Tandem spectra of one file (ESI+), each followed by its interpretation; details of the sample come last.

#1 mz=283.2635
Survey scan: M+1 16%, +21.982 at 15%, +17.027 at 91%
164.921 100
283.264 56 precursor
95.086 29 C7H11+
109.102 24 C8H13+
66.075 23
81.071 22 C6H9+
66.073 21
69.071 18 C5H9+
83.086 17 C6H11+
135.117 16 C10H15+
89.060 15
224.876 14
80.949 12
57.071 12 C4H9+
97.102 11 C7H13+
107.086 10 C8H11+
97.009 9
133.086 8
121.102 8 C9H13+
123.117 7 C9H15+
166.917 7
191.180 6
Annotation: C18H35O2+; most likely C18H34O2 as [M+H]+. No structure assigned. Confidence 0.88. Elutes at 2.0 min. Energy setting: 27.5.

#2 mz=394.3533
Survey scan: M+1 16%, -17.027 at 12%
195.123 100 C8H19O5+
133.086 77
89.060 77
80.949 43
97.006 21
163.097 21 C7H15O4+
177.112 18
151.097 16 C6H15O4+
97.009 14
172.956 14
107.071 14 C4H11O3+
209.032 11
248.806 10
267.164 10
89.918 10
90.977 9
57.071 9 C4H9+
278.124 9
123.162 9
99.944 9
201.831 8
90.087 8
Annotation: C21H48NO5+; most likely C21H44O5 as [M+NH4]+. No structure assigned. Class: Organooxygen compounds. Confidence 0.88. Elutes at 2.0 min. Energy setting: 27.5.
Structure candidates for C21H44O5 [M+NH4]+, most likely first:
- 2-[2-[2-(2-tridecoxyethoxy)ethoxy]ethoxy]ethanol, CCCCCCCCCCCCCOCCOCCOCCOCCO (23%)
- CCCCCCCCCCCC(C)OCCOCCOCCOCCO (in silico) (4%)
- something else (73%)

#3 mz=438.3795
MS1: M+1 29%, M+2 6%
133.086 100
89.060 86
239.149 50 C10H23O6+
103.040 36 C4H7O3+
207.123 28 C9H19O5+
164.921 22
80.949 19
151.097 18 C6H15O4+
235.118 17
131.071 16 C6H11O3+
149.118 15 C7H17O3+
97.007 15
177.112 15
121.086 13 C5H13O3+
253.128 12
147.065 10 C6H11O4+
90.977 9
71.086 9 C5H11+
322.827 9
403.170 8
221.978 8
384.340 7
Annotation: C23H52NO6+; most likely C23H48O6 as [M+NH4]+. No structure assigned. Class: Organooxygen compounds. A better scan would help confirm this. Confidence 0.88. Elutes at 2.0 min. Energy setting: 27.5.
Structure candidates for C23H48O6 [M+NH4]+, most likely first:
- 2-[2-[2-[2-(2-tridecoxyethoxy)ethoxy]ethoxy]ethoxy]ethanol, CCCCCCCCCCCCCOCCOCCOCCOCCOCCO (25%)
- CCCCCCCCCCCC(C)OCCOCCOCCOCCOCCO (in silico) (4%)
- something else (71%)

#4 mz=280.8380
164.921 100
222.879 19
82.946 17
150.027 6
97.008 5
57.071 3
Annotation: Likely inorganic or metal-containing ion. Confidence 0.80. The spectrum may be mixed. Elutes at 2.0 min. Energy setting: 27.5.

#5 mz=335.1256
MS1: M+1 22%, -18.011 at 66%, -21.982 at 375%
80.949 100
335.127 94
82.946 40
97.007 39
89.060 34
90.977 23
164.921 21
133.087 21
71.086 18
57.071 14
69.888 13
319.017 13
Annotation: Composition C19H20NaO4+; not identified further. Another ion of the same compound would help confirm this. Some main peaks are unassigned, so the spectrum may be mixed. Elutes at 2.0 min. Energy setting: 27.5.

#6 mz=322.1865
66.065 100
71.086 46 C5H11+
85.102 39 C6H13+
89.060 36 C4H9O2+
97.008 34
57.071 29 C4H9+
187.097 24 C9H15O4+
80.949 15
157.050 14 C7H9O4+
99.117 9 C7H15+
83.086 9 C6H11+
155.044 9
149.118 8 C7H17O3+
Annotation: Best ion formula, uncertain: C14H28NO7+. The call may need more than this one scan. Confidence 0.82. The spectrum may be mixed. Elutes at 2.0 min. Energy setting: 27.5.

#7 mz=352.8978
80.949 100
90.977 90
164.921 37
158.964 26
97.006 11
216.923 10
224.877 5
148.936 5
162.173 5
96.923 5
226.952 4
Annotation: Likely inorganic or metal-containing ion. Confidence 0.80. Elutes at 2.0 min. Energy setting: 27.5.

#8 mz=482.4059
89.060 100
133.086 84
103.040 63 C4H7O3+
177.112 39
306.852 39
97.008 33
283.175 28 C12H27O7+
87.045 17 C4H7O2+
297.155 17
149.118 16 C7H17O3+
220.935 15
90.977 13
131.071 13 C6H11O3+
163.097 12 C7H15O4+
147.065 11 C6H11O4+
80.949 11
107.071 10 C4H11O3+
175.097 10 C8H15O4+
251.150 10 C11H23O6+
164.921 10
71.086 9 C5H11+
57.071 6 C4H9+
Annotation: Best ion formula, uncertain: C25H56NO7+. Confidence 0.56. The spectrum may be mixed. Elutes at 2.0 min. Energy setting: 27.5.
Structure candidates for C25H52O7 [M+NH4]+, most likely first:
- CCCCCCCCCCCCCOCCOCCOCCOCCOCCOCCO (26%)
- CCCCCCCCCCCC(C)OCCOCCOCCOCCOCCOCCO (in silico) (3%)
- something else (71%)

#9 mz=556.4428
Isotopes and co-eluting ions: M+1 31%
133.086 100 C6H13O3+
89.060 94 C4H9O2+
177.113 28 C8H17O4+
216.924 16
371.229 15 C16H35O9+
226.952 11
149.118 11 C7H17O3+
158.964 11
80.949 9
107.071 8 C4H11O3+
90.977 7
87.045 6 C4H7O2+
251.286 5
239.150 5 C10H23O6+
141.169 4
256.729 4
57.071 4
87.081 4
69.089 3
142.998 3
Annotation: [M+NH4]+ of C28H58O9; probably Octaethylene glycol monododecyl ether, CCCCCCCCCCCCOCCOCCOCCOCCOCCOCCOCCOCCO or a near isomer. Class: Organooxygen compounds. Confidence 0.72. Elutes at 2.0 min. Energy setting: 27.5.
Structure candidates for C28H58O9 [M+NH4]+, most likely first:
- Octaethylene glycol monododecyl ether, CCCCCCCCCCCCOCCOCCOCCOCCOCCOCCOCCOCCO (72%)
- something else (28%)

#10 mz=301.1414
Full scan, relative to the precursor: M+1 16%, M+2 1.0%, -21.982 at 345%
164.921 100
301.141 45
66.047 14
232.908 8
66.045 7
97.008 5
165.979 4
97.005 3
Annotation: Composition C16H22NaO4+; not identified further. Another ion of the same compound would help confirm this. Elutes at 2.0 min. Energy setting: 27.5.

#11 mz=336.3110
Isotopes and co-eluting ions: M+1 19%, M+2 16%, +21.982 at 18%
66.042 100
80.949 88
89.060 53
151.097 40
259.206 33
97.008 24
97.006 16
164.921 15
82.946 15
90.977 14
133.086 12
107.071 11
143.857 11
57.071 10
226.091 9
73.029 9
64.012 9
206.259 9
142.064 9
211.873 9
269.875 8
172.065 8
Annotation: Composition C18H42NO4+; not identified further. A better scan would help confirm this. Some main peaks are unassigned, so the spectrum may be mixed. Elutes at 2.0 min. Energy setting: 27.5.

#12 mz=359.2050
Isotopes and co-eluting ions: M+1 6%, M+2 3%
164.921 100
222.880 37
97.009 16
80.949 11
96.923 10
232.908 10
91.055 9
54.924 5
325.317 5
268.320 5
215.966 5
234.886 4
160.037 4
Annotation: Composition C21H28NO4+; not identified further. What was isolated is the M+1 isotope of that ion. Elutes at 2.0 min. Energy setting: 27.5.

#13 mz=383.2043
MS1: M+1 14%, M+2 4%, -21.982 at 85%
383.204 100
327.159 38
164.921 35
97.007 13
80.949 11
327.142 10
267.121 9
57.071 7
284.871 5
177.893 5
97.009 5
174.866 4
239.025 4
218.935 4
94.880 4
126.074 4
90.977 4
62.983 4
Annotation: Composition C18H32NaO7+; not identified further. A better scan would help confirm this. Elutes at 2.0 min. Energy setting: 27.5.

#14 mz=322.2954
71.086 100 C5H11+
85.102 87 C6H13+
57.071 65 C4H9+
89.060 63
80.949 54
187.097 51
180.895 34
97.008 31
83.086 22 C6H11+
157.050 15
299.063 13
99.117 12 C7H15+
82.946 12
147.102 12 C7H15O3+
111.044 11
240.956 11
155.070 11
164.921 11
145.123 11 C8H17O2+
90.938 10
Annotation: C17H40NO4+; most likely C17H36O4 as [M+NH4]+. No structure assigned. Class: Organooxygen compounds. Confidence 0.82. The spectrum may be mixed. Elutes at 2.0 min. Energy setting: 27.5.
Structure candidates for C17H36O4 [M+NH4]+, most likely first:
- 2-[2-(2-undecoxyethoxy)ethoxy]ethanol, CCCCCCCCCCCOCCOCCOCCO (24%)
- 2-[2-[2-(4-methyldecoxy)ethoxy]ethoxy]ethanol, CCCCCCC(C)CCCOCCOCCOCCO (9%)
- 2-[2-[2-(8-methyldecoxy)ethoxy]ethoxy]ethanol, CCC(C)CCCCCCCOCCOCCOCCO (5%)
- 2-[2-[2-(3-methyldecoxy)ethoxy]ethoxy]ethanol, CCCCCCCC(C)CCOCCOCCOCCO (4%)
- something else (58%)

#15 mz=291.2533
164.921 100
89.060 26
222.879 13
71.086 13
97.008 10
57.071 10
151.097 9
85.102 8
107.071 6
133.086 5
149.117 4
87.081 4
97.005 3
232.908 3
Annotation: Composition C16H35O4+; not identified further. Some main peaks are unassigned, so the spectrum may be mixed. The spectrum may be mixed. Elutes at 2.1 min. Energy setting: 27.5.

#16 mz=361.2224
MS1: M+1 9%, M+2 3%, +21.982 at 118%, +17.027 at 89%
129.019 100 C5H5O4+
185.081 51 C9H13O4+
65.955 46
164.921 27
97.007 13
224.876 12
80.949 8
157.014 8 C6H5O5+
245.139 7 C12H21O5+
57.071 6 C4H9+
189.077 5 C8H13O5+
232.909 5
82.946 4
232.266 4
154.934 3
99.964 3
Annotation: Tentatively Tributyl citrate, CCCCOC(=O)CC(O)(CC(=O)OCCCC)C(=O)OCCCC (C18H32O7, [M+H]+). Class: Carboxylic acids and derivatives. Confidence 0.66. Elutes at 2.1 min. Energy setting: 27.5.
Structure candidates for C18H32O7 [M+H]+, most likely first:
- Tributyl citrate, CCCCOC(=O)CC(O)(CC(=O)OCCCC)C(=O)OCCCC (66%)
- dibutyl 2-(1-butylperoxyethenyl)-2-hydroxybutanedioate, C=C(OOCCCC)C(O)(CC(=O)OCCCC)C(=O)OCCCC (8%)
- tris(2-methylpropyl) 2-hydroxypropane-1,2,3-tricarboxylate, CC(C)COC(=O)CC(O)(CC(=O)OCC(C)C)C(=O)OCC(C)C (7%)
- CCCCOC(=O)CC(CCCC)(OCC(=O)O)C(=O)OCCCC (4%)
- something else (15%)

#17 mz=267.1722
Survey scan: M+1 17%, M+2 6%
98.985 100 H4O4P+
159.042 20
211.133 10
155.047 8 C4H12O4P+
221.118 7
193.123 6
57.071 6 C4H9+
80.949 5
97.008 4
Annotation: [M+H]+ of C12H27O4P; probably Tributyl phosphate, CCCCOP(=O)(OCCCC)OCCCC or a near isomer. Class: Organic phosphoric acids and derivatives. Confidence 0.74. Elutes at 2.1 min. Energy setting: 27.5.
Structure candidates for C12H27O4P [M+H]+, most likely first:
- Tributyl phosphate, CCCCOP(=O)(OCCCC)OCCCC (40%)
- Triisobutyl phosphate, CC(C)COP(=O)(OCC(C)C)OCC(C)C (4%)
- something else (56%)

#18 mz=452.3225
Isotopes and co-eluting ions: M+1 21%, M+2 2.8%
163.133 100 C8H19O3+ (piece *OCCOCCOCCCC)
89.060 79 C4H9O2+
145.123 74 C8H17O2+ (piece *CCOCCOCCCC)
155.071 64 C8H11O3+
65.898 45
317.197 37
217.108 34 C10H17O5+
239.149 26 C10H23O6+
133.086 21 C6H13O3+
255.159 19
107.071 18 C4H11O3+
97.007 18
261.134 17
157.086 17 C8H13O3+
149.024 11 C8H5O3+
111.044 10 C6H7O2+
80.949 9
273.170 9
149.117 8 C7H17O3+
101.097 8 C6H13O+ (piece *CCOCCCC)
65.900 8
57.071 7 C4H9+ (piece *CCCC)
Annotation: Likely Bis[2-(2-butoxyethoxy)ethyl] hexandioate, CCCCOCCOCCOC(=O)CCCCC(=O)OCCOCCOCCCC (C22H42O8, [M+NH4]+). Confidence 0.70. Elutes at 2.1 min. Energy setting: 27.5.
Structure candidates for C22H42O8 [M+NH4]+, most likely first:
- Bis[2-(2-butoxyethoxy)ethyl] hexandioate, CCCCOCCOCCOC(=O)CCCCC(=O)OCCOCCOCCCC (70%)
- something else (30%)

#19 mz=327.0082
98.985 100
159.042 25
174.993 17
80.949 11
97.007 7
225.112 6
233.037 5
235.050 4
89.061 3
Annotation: Best ion formula, uncertain: C9H19Cl3O4P+. The spectrum may be mixed. Elutes at 2.1 min. Energy setting: 27.5.

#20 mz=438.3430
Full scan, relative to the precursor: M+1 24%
133.086 100 C6H13O3+
89.060 69 C4H9O2+
65.995 51
239.149 46 C10H23O6+
207.123 36 C9H19O5+
103.040 32 C4H7O3+
121.086 24 C5H13O3+
253.128 23 C10H21O7+
131.071 17 C6H11O3+
97.008 17
164.921 14
235.118 14 C10H19O6+
80.949 13
151.097 11 C6H15O4+
149.118 10 C7H17O3+
195.123 9 C8H19O5+
177.113 9 C8H17O4+
57.071 8 C4H9+
87.045 8 C4H7O2+
147.065 7 C6H11O4+
71.086 7 C5H11+
366.388 5
Annotation: C22H48NO7+; most likely C22H44O7 as [M+NH4]+. No structure assigned. Class: Carboxylic acids and derivatives. A better scan would help confirm this. Confidence 0.86. Elutes at 2.1 min. Energy setting: 27.5.
Structure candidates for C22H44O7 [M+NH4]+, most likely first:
- 3,6,9,12,15-Pentaoxaheptacosanoicacid, CCCCCCCCCCCCOCCOCCOCCOCCOCC(=O)O (12%)
- CCCCCCCCCCCCOC(=O)COCCOCCOCCOCCO (in silico) (3%)
- something else (85%)

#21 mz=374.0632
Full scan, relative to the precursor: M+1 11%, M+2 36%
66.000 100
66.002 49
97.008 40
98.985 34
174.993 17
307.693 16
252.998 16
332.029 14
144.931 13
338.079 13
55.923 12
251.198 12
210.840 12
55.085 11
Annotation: Likely inorganic or metal-containing ion. A better scan would help confirm this. Confidence 0.78. Elutes at 2.1 min. Energy setting: 27.5.

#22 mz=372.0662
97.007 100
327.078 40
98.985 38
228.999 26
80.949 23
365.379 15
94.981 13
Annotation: Likely inorganic or metal-containing ion. A better scan would help confirm this. Confidence 0.78. The spectrum may be mixed. Elutes at 2.1 min. Energy setting: 27.5.

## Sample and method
MS platform: Thermo Q Exactive Orbitrap
Method: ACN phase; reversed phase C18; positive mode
Run type: blank
Study: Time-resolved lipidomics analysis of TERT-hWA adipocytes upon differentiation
